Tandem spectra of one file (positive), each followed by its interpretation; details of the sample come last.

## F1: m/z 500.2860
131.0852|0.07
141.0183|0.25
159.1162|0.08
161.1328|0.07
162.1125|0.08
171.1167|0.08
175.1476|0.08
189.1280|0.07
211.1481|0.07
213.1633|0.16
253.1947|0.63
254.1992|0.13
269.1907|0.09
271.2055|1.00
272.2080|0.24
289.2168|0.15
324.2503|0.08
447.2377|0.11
Assigned ions: 271.2055 C19H27O+, 253.1947 C19H25+, 141.0183 C6H5O4+. [M+NH4]+ of C25H38O9; a weak lead is 11-beta-hydroxyandrosterone-3-glucuronide, CC12CC(O)C3C(CCC4CC(OC5OC(C(=O)O)C(O)C(O)C5O)CCC43C)C1CCC2=O or something close to it. Class: Steroids and steroid derivatives. Observed at 247 s.
Possible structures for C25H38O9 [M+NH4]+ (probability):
11-beta-hydroxyandrosterone-3-glucuronide, CC12CC(O)C3C(CCC4CC(OC5OC(C(=O)O)C(O)C(O)C5O)CCC43C)C1CCC2=O 41%
CC12CCC3C(CCC4CC(OC5OC(C(=O)O)C(O)C(O)C5O)CC(O)C43C)C1CCC2=O 7%
something else 52%

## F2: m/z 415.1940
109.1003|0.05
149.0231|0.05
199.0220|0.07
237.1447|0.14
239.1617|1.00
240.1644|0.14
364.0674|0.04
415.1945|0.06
Ion formula probably C20H31O9+. A better scan would help confirm this. Much of the strong signal is not assigned to this ion. Observed at 248 s.

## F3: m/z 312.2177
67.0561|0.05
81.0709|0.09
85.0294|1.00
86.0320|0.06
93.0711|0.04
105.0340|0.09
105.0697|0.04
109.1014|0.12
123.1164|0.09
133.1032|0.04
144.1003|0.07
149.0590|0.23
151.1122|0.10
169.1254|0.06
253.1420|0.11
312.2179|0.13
Ion formula probably C17H30NO4+. A better scan would help confirm this. Observed at 254 s.

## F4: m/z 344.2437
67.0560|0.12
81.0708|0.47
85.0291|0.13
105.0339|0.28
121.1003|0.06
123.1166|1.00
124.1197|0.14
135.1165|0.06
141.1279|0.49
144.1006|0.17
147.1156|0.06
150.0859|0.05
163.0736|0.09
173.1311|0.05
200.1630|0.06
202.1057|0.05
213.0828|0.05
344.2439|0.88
Ion formula probably C18H34NO5+. A better scan would help confirm this. Observed at 258 s.

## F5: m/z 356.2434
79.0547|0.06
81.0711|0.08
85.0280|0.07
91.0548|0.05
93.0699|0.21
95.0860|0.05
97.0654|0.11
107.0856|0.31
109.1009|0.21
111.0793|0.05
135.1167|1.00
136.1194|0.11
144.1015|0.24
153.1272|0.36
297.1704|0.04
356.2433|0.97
Fragment formulas: 153.1272 C10H17O+, 135.1167 C10H15+. Ion C19H34NO5+, likely [M+H]+ of C19H33NO5; structure open. Observed at 259 s.

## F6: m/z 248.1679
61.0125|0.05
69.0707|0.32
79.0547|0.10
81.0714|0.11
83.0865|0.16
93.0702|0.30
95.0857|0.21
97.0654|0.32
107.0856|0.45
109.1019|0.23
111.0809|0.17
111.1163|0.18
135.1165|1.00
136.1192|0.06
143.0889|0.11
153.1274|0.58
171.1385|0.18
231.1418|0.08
Ion formula C12H26NO2S+; adduct and structure open. A better scan would help confirm this. Observed at 262 s.

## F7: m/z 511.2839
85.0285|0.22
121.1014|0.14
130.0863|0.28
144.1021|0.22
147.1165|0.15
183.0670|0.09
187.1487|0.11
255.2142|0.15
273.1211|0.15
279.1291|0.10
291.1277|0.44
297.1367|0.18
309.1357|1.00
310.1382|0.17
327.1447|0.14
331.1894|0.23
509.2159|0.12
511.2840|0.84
By mass alone: 147.1165 C11H15+, 144.1021 C7H14NO2+, 130.0863 C6H12NO2+, 121.1014 C9H13+, 85.0285 C4H5O2+. Observed at 263 s.

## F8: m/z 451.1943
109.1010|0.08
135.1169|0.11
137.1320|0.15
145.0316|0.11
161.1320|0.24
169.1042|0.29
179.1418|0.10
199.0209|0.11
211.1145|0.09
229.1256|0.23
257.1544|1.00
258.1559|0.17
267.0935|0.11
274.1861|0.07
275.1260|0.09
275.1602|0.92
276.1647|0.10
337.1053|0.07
Ion formula C21H32NaO9+; adduct and structure open. A better scan would help confirm this. Observed at 264 s.

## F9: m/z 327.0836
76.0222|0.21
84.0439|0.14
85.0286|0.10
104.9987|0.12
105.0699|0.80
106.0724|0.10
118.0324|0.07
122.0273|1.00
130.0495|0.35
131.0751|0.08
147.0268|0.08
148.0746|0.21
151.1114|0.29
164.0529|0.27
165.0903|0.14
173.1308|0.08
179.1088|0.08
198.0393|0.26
Fragments: 164.0529 C9H10NS+, 151.1114 C10H15O+, 130.0495 C5H8NO3+, 122.0273 C3H8NO2S+, 105.0699 C8H9+, 76.0222 C2H6NS+. Tentatively CC(=O)NC(CSC(=S)NCCc1ccccc1)C(=O)O (C14H18N2O3S2, [M+H]+). Class: Carboxylic acids and derivatives. Observed at 267 s.
Possible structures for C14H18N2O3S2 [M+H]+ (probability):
CC(=O)NC(CSC(=S)NCCc1ccccc1)C(=O)O 69%
something else 31%

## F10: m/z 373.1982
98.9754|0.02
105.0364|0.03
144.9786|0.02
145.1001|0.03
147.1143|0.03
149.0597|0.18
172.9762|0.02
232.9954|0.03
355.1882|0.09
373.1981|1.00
Peaks explained: 355.1882 C20H28NaO4+, 149.0597 C9H9O2+. Ion C20H30NaO5+, likely [M+Na]+ of C20H30O5; structure open. Observed at 272 s.

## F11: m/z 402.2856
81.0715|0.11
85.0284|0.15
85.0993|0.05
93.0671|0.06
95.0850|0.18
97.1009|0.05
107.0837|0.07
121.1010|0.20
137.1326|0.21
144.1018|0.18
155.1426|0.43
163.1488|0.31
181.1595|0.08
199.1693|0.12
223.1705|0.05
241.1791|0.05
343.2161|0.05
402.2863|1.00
Fragment formulas: 163.1488 C12H19+, 155.1426 C10H19O+, 137.1326 C10H17+. Ion C21H40NO6+, likely [M+H]+ of C21H39NO6; structure open. Observed at 274 s.

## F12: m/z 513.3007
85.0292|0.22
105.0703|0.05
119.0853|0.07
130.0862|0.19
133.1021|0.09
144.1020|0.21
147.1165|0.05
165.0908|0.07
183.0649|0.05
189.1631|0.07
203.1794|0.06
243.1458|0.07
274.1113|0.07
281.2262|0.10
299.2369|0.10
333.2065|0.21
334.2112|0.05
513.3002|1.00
Ion formula probably C26H45N2O6S+. Observed at 276 s.
Possible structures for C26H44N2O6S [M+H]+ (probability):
CCCCCCCC=CC=CC=CC(CC(=O)OC(CC(=O)[O-])C[N+](C)(C)C)SCC(N)C(=O)O (in silico) 15%
something else 85%

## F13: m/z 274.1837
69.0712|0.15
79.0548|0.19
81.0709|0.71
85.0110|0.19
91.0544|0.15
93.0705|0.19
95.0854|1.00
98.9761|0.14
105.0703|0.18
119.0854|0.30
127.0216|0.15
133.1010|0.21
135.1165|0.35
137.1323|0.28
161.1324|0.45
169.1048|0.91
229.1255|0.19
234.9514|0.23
Fragment formulas: 169.1048 C10H17S+, 95.0854 C7H11+. Ion formula probably C14H28NO2S+. Observed at 282 s.

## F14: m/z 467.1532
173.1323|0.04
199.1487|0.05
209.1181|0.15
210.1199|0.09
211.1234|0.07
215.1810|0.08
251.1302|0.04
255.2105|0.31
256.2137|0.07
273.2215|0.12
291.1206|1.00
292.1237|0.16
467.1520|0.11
Peaks explained: 291.1206 C14H20NaO5+, 209.1181 C12H17O3+. Ion C20H28NaO11+, likely [M+Na]+ of C20H28O11; structure open. Observed at 285 s.
Possible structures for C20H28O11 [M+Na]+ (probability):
CC12CCC(C(=O)OC3OC(C(=O)O)C(O)C(O)C3O)C(CCC(=O)O)C1CCC2=O 15%
something else 85%

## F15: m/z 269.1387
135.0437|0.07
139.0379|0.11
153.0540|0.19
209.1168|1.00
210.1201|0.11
Assigned ions: 209.1168 C12H17O3+, 153.0540 C8H9O3+, 135.0437 C8H7O2+. Tentatively CCCCCc1oc(CCC(=O)O)c(C(=O)O)c1C (C14H20O5, [M+H]+). Observed at 285 s.
Possible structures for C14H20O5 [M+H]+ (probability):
CCCCCc1oc(CCC(=O)O)c(C(=O)O)c1C 61%
something else 39%

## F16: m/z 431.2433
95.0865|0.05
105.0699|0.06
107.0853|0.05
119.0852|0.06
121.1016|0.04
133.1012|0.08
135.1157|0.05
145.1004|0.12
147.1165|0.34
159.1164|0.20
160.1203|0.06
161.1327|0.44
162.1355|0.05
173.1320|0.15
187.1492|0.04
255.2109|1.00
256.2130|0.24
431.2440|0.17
Assigned ions: 255.2109 C19H27+, 173.1320 C13H17+, 161.1327 C12H17+, 159.1164 C12H15+, 147.1165 C11H15+, 145.1004 C11H13+. Likely Androsterone glucuronide, CC12CCC3C(CCC4CC(OC5OC(C(=O)O)C(O)C(O)C5O)CCC43C)C1CCC2=O or a close isomer (C25H38O8, [M+H-2H2O]+). Class: Steroids and steroid derivatives. Observed at 287 s.
Possible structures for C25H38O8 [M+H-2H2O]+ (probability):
Androsterone glucuronide, CC12CCC3C(CCC4CC(OC5OC(C(=O)O)C(O)C(O)C5O)CCC43C)C1CCC2=O 82%
5alpha-dihydrotestosterone 17-O-(beta-glucuronate), CC12CCC(=O)CC1CCC1C2CCC2(C)C(OC3OC(C(=O)O)C(O)C(O)C3O)CCC12 6%
something else 12%

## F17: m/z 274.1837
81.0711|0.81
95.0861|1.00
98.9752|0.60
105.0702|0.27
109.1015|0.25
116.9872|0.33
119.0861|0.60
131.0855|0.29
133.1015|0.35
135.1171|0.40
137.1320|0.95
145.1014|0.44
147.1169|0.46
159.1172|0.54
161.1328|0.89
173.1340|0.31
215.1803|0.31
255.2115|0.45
Peaks explained: 137.1320 C10H17+, 95.0861 C7H11+. Ion formula probably C14H28NO2S+. Observed at 287 s.

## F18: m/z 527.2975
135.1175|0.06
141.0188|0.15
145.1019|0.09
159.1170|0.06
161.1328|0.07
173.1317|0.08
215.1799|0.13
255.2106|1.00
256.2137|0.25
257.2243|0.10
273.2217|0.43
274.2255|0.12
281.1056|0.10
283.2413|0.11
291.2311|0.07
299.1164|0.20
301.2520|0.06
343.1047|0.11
By mass alone: 161.1328 C12H17+, 159.1170 C12H15+, 145.1019 C11H13+, 141.0188 C6H5O4+, 135.1175 C10H15+. Observed at 287 s.

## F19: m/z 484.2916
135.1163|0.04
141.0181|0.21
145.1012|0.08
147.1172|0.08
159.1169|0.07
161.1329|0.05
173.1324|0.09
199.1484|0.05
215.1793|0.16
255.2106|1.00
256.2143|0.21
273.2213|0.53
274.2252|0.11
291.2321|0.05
Main product ions: 273.2213 C19H29O+, 255.2106 C19H27+, 215.1793 C16H23+, 173.1324 C13H17+, 147.1172 C11H15+, 141.0181 C6H5O4+. Likely Androsterone glucuronide, CC12CCC3C(CCC4CC(OC5OC(C(=O)O)C(O)C(O)C5O)CCC43C)C1CCC2=O or a close isomer (C25H38O8, [M+NH4]+). Class: Steroids and steroid derivatives. Observed at 288 s.
Possible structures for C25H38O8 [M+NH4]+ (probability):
Androsterone glucuronide, CC12CCC3C(CCC4CC(OC5OC(C(=O)O)C(O)C(O)C5O)CCC43C)C1CCC2=O 75%
5alpha-dihydrotestosterone 17-O-(beta-glucuronate), CC12CCC(=O)CC1CCC1C2CCC2(C)C(OC3OC(C(=O)O)C(O)C(O)C3O)CCC12 5%
something else 20%

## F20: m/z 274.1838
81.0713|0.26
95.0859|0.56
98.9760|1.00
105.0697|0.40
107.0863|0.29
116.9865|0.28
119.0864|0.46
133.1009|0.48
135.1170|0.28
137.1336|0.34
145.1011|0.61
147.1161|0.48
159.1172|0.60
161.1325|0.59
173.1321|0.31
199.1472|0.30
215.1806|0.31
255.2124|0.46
Ion formula probably C14H28NO2S+. A better scan would help confirm this. Observed at 288 s.

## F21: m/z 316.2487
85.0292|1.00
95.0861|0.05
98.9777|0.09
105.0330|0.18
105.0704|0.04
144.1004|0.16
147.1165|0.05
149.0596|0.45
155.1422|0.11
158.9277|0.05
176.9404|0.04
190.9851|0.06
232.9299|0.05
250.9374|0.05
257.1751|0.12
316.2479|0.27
Ion formula C17H34NO4+; adduct and structure open. Class: Fatty Acyls. A better scan would help confirm this. Observed at 295 s.

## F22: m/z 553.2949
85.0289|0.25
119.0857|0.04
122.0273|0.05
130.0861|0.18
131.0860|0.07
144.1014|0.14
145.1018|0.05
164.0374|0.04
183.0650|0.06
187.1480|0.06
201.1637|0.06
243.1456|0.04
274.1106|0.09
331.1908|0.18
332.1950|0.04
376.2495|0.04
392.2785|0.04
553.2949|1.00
Candidate ion formulas, none certain: C28H45N2O7S+ (score 0.14, explains 96%). By mass alone: 145.1018 C11H13+, 131.0860 C10H11+, 130.0861 C6H12NO2+, 119.0857 C9H11+, 85.0289 C4H5O2+. Observed at 296 s.

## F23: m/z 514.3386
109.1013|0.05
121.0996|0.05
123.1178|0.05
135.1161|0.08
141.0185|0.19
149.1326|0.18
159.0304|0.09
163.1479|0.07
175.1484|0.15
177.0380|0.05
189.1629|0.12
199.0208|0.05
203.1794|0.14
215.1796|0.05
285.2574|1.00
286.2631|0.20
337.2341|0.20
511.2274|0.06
Assigned ions: 285.2574 C21H33+, 149.1326 C11H17+, 141.0185 C6H5O4+. [M+NH4]+ of C27H44O8; a weak lead is Pregnanediol glucuronide, CC(O)C1CCC2C3CCC4CC(OC5OC(C(=O)O)C(O)C(O)C5O)CCC4(C)C3CCC12C or something close to it. Class: Steroids and steroid derivatives. Observed at 303 s.
Possible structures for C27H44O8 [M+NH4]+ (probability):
Pregnanediol glucuronide, CC(O)C1CCC2C3CCC4CC(OC5OC(C(=O)O)C(O)C(O)C5O)CCC4(C)C3CCC12C 56%
CC(O)C1CCC2C3CCC4CC(OC5C(O)OC(C(=O)O)C(O)C5O)CCC4(C)C3CCC12C 4%
CC1CC2CC(OC3OC(C(=O)O)C(O)C(O)C3O)CCC2(C)C2CCC3(C)C(CCC3(C)O)C12 3%
CC(OC1OC(C(=O)O)C(O)C(O)C1O)C1CCC2C3CCC4CC(O)CCC4(C)C3CCC12C (in silico) 3%
something else 34%

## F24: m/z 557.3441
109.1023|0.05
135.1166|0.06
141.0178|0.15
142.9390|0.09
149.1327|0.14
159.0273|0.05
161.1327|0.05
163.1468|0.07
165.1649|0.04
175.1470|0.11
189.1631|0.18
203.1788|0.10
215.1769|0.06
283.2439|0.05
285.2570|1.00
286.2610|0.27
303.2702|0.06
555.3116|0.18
Fragments: 285.2570 C21H33+, 203.1788 C15H23+, 189.1631 C14H21+, 149.1327 C11H17+, 141.0178 C6H5O4+, 135.1166 C10H15+. Ion C28H49N2O9+, likely [M+NH4]+ of C28H45NO9; structure open. Class: Steroids and steroid derivatives. Observed at 305 s.
Possible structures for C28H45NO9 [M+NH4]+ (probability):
CC(OC1OC(C(=O)O)C(O)C(O)C1O)C1CCC2C3CCC4CC(OC(N)=O)CCC4(C)C3CCC12C (in silico) 7%
CC(OC(N)=O)C1CCC2C3CCC4CC(OC5OC(C(=O)O)C(O)C(O)C5O)CCC4(C)C3CCC12C (in silico) 3%
something else 90%

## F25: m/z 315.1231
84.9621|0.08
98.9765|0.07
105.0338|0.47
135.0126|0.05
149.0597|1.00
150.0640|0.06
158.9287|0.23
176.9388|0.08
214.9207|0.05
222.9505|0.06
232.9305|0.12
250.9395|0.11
[M+H]+ of C18H18O5, probably Diethylene glycol dibenzoate, O=C(OCCOCCOC(=O)c1ccccc1)c1ccccc1. A better scan would help confirm this. Observed at 309 s.
Possible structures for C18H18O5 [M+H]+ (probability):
Diethylene glycol dibenzoate, O=C(OCCOCCOC(=O)c1ccccc1)c1ccccc1 83%
something else 17%

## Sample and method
Species: Homo sapiens
Acquired on: impact
Material: Urine
Clinical group: non-type 1 diabetes
Method: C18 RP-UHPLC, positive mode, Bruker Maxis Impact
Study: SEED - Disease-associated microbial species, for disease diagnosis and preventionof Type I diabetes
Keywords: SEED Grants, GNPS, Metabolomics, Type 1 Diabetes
